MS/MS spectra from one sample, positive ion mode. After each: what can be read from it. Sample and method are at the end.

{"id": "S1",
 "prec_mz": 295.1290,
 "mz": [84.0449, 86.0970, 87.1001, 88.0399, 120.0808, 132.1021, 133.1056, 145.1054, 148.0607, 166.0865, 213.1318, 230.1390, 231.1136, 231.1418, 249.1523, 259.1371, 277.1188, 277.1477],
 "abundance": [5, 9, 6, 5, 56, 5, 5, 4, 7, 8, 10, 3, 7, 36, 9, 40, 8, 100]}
Low-mass fragments fit 166.0865 C9H12NO2+, 148.0607 C5H10NO4+, 120.0808 C8H10N+, 86.0970 C5H12N+, 84.0449 C4H6NO+. Commonly read as 120.0808 (phenylalanine immonium), though other structures fit. No formula scored well. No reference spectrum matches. The spectrum may be mixed. Observed at 6.5 min. Collision energy 30.

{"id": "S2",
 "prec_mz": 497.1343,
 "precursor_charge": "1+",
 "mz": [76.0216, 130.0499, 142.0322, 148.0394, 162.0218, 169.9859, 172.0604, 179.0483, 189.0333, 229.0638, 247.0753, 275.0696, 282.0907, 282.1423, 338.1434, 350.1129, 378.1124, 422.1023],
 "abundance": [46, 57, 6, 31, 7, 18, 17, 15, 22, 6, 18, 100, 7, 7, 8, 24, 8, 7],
 "annotation": ["C2H6NS+", "C5H8NO3+", "C6H8NOS+", "C8H6NO2+", "C5H8NO3S+", "", "C7H10NO4+", "", "", "C9H13N2O3S+", "", "", "C12H16N3O3S+", "", "", "C19H16N3O4+", "C17H20N3O5S+", "C18H20N3O7S+"]}
C20H25N4O9S+; most likely C20H24N4O9S as [M+H]+. No structure assigned. Observed at 6.3 min. Collision energy 30.

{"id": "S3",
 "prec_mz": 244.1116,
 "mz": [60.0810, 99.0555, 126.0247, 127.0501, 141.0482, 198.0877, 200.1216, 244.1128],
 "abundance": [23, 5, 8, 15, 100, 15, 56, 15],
 "annotation": ["C3H10N+", "C4H7N2O+", "", "C5H7N2O2+", "C6H9N2S+", "", "C9H18N3S+", "C10H18N3O2S+ precursor"]}
Tentatively S-methyl-ergothioneine, CSc1ncc(CC(C(=O)[O-])[N+](C)(C)C)[nH]1 (C10H17N3O2S, [M+H]+). Observed at 6.5 min. Collision energy 30.
Candidates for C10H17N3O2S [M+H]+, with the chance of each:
- 69% S-methyl-ergothioneine, CSc1ncc(CC(C(=O)[O-])[N+](C)(C)C)[nH]1
- 31% something else

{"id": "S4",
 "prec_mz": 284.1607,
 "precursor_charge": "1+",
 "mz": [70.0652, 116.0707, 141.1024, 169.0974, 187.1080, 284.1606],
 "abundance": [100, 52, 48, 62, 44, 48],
 "annotation": ["C4H8N+", "C5H10NO2+", "C7H13N2O+", "C8H13N2O2+", "C8H15N2O3+", "C13H22N3O4+ precursor"]}
Likely Pro-Ala-Pro, CC(NC(=O)C1CCCN1)C(=O)N1CCCC1C(=O)O or a close isomer (C13H21N3O4, [M+H]+). Observed at 6.7 min. Collision energy 30.
Candidates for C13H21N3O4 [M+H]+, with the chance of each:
- 73% Pro-Ala-Pro, CC(NC(=O)C1CCCN1)C(=O)N1CCCC1C(=O)O
- 4% Ala-Pro-Pro, CC(N)C(=O)N1CCCC1C(=O)N1CCCC1C(=O)O
- 23% something else

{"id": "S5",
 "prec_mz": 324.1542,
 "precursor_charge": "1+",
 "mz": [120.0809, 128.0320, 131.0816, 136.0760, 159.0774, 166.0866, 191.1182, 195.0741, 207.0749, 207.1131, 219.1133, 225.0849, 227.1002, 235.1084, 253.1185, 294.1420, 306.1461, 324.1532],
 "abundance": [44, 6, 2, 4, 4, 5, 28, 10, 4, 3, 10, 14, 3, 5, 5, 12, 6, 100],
 "annotation": ["C8H10N+", "C3H7NNaO3+", "C5H11N2O2+", "C8H10NO+", "", "C9H12NO2+", "C11H15N2O+", "C7H12N2NaO3+", "C8H12N2NaO3+", "C11H15N2O2+", "C12H15N2O2+", "C8H14N2NaO4+", "C8H16N2NaO4+", "C12H15N2O3+", "C12H17N2O4+", "C12H21N3NaO4+", "", "C13H23N3NaO5+ precursor"]}
Best ion formula, uncertain: C13H23N3NaO5+. Observed at 6.6 min. Collision energy 30.

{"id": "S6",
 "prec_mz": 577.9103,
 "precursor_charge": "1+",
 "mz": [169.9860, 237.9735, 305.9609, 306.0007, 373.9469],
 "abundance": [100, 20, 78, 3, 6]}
Reads as inorganic or metal-containing ion. Observed at 6.3 min. Collision energy 30.

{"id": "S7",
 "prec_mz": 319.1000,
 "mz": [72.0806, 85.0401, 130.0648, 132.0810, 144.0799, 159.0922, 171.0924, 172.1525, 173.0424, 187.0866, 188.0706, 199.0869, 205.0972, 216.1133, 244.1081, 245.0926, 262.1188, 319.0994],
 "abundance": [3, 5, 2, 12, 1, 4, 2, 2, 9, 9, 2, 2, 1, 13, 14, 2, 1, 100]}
Losses from the precursor: C6H10O4 to 173.0424. Low-mass fragments fit 85.0401 C3H5N2O+, 72.0806 C4H10N+. No formula scored well. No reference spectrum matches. Observed at 6.4 min. Collision energy 30.

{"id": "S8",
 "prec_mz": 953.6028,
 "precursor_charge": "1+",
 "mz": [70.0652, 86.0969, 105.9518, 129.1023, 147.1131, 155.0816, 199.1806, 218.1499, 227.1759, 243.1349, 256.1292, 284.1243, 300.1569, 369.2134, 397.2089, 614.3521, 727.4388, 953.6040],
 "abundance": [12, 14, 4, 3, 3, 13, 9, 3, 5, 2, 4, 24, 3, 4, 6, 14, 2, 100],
 "annotation": ["C4H8N+", "C5H12N+", "", "C6H13N2O+", "C6H15N2O2+", "C7H11N2O2+", "C11H23N2O+", "C9H20N3O3+", "C12H23N2O2+", "", "C11H18N3O4+", "C12H18N3O5+", "C14H18N7O+", "C17H29N4O5+", "", "C27H48N7O9+", "C37H63N2O12+", "C45H81N10O12+ precursor"]}
C45H81N10O12+; most likely C45H80N10O12 as [M+H]+. No structure assigned. Observed at 6.6 min. Collision energy 30.

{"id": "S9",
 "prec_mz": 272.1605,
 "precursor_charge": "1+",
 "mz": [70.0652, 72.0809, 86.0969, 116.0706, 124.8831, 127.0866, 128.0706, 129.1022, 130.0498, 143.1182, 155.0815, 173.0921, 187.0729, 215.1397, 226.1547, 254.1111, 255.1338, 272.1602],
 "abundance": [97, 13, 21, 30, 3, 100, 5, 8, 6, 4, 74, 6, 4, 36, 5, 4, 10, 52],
 "annotation": ["C4H8N+", "C4H10N+", "C5H12N+", "C5H10NO2+", "", "C6H11N2O+", "C6H10NO2+", "C6H13N2O+", "C5H8NO3+", "C7H15N2O+", "C7H11N2O2+", "C7H13N2O3+", "", "C10H19N2O3+", "C11H20N3O2+", "", "C12H19N2O4+", "C12H22N3O4+ precursor"]}
Tentatively Gly-Pro-Val, CC(C)C(NC(=O)C1CCCN1C(=O)CN)C(=O)O or a related isomer (C12H21N3O4, [M+H]+). Observed at 6.4 min. Collision energy 30.
Candidates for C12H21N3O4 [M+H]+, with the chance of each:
- 67% Gly-Pro-Val, CC(C)C(NC(=O)C1CCCN1C(=O)CN)C(=O)O
- 33% something else

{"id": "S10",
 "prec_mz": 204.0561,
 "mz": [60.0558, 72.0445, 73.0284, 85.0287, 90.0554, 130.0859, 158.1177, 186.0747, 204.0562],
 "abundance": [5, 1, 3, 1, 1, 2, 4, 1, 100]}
No formula scored well. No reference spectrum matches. Observed at 6.4 min. Collision energy 30.

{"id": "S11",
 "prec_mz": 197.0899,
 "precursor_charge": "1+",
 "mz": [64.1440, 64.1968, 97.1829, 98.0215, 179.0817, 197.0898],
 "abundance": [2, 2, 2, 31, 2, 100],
 "annotation": ["", "", "", "C2H5NNaO2+", "", "C7H14N2NaO3+ precursor"]}
The ion is C7H14N2NaO3+. This scan alone may not settle the call. Observed at 6.7 min. Collision energy 30.

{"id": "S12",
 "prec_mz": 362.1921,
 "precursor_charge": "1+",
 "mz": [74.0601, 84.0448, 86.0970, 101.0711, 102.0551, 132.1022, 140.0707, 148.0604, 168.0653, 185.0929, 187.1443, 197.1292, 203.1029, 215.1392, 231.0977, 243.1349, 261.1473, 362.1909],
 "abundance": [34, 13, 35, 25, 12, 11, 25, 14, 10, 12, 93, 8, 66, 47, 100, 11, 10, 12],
 "annotation": ["C3H8NO+", "C4H6NO+", "C5H12N+", "C4H9N2O+", "C4H8NO2+", "C6H14NO2+", "C7H10NO2+", "C5H10NO4+", "C8H10NO3+", "C8H13N2O3+", "C9H19N2O2+", "C10H17N2O2+", "C8H15N2O4+", "C10H19N2O3+", "C9H15N2O5+", "C11H19N2O4+", "", "C15H28N3O7+ precursor"]}
Tentatively Thr-Glu-Ile, CCC(C)C(NC(=O)C(CCC(=O)O)NC(=O)C(N)C(C)O)C(=O)O or a related isomer (C15H27N3O7, [M+H]+). Observed at 6.7 min. Collision energy 30.
Candidates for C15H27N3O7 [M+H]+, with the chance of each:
- 25% Thr-Glu-Leu, CC(C)CC(NC(=O)C(CCC(=O)O)NC(=O)C(N)C(C)O)C(=O)O
- 9% Thr-Glu-Ile, CCC(C)C(NC(=O)C(CCC(=O)O)NC(=O)C(N)C(C)O)C(=O)O
- 66% something else

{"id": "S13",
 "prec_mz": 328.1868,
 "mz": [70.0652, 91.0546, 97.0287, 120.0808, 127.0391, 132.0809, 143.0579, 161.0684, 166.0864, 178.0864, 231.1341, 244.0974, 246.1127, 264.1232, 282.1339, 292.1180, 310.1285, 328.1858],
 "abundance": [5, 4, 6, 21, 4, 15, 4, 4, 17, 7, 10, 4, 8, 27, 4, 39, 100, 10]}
Best ion formula, uncertain: C15H26N3O5+. Another ion of the same compound would help confirm this. Much of the strong signal is not assigned to this ion. The spectrum may be mixed. Observed at 6.7 min. Collision energy 30.

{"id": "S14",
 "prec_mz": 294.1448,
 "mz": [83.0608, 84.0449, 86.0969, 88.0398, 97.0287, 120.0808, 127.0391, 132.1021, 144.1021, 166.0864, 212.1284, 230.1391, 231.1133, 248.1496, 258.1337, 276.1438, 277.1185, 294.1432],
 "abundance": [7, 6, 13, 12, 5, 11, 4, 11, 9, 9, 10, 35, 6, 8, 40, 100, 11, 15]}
Best ion formula, uncertain: C14H20N3O4+. Another ion of the same compound would help confirm this. Much of the strong signal is not assigned to this ion. The spectrum may be mixed. Observed at 6.3 min. Collision energy 30.

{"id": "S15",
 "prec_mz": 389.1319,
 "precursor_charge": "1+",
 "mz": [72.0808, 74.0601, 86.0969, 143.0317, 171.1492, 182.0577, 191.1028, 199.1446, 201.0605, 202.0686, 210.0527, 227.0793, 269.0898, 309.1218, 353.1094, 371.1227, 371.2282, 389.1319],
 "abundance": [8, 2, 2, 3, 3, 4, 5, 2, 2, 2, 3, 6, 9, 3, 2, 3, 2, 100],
 "annotation": ["C4H10N+", "C3H8NO+", "C5H12N+", "C4H8NaO4+", "C9H19N2O+", "C10H9NNaO+", "C7H15N2O4+", "C10H19N2O2+", "", "C6H13NNaO5+", "C11H9NNaO2+", "C11H12N2NaO2+", "C13H14N2NaO3+", "C16H18N2NaO3+", "", "C17H20N2NaO6+", "", "C17H22N2NaO7+ precursor"]}
C17H22N2NaO7+; most likely C17H22N2O7 as [M+Na]+. No structure assigned. This scan alone may not settle the call. Observed at 6.5 min. Collision energy 30.
Candidates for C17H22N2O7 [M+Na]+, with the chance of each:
- 10% O=CC(NC(Cc1c[nH]c2ccccc12)C(=O)O)C(O)C(O)C(O)CO (in silico)
- 8% O=C(O)C(CC1=C2C=CC=CC2N=C1)NCC1(O)OCC(O)C(O)C1O
- 82% something else

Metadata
Acquired on: Thermo Q Exactive HF hybrid Orbitrap
Study design: Mice of the genetically resistant CBA/J strain were switched for two days to a free L-amino acid diet, a casein diet or vivarium chow, without infection. Small intestinal content metabolomics asks how dietary amino acids change the gut metabolome that supports Salmonella Typhimurium colonization.
Run details: run type: pooled QC; material: Feces; chromatography: HILIC; XBridge BEH Amide (100 x 2.1mm,2.5um)
Data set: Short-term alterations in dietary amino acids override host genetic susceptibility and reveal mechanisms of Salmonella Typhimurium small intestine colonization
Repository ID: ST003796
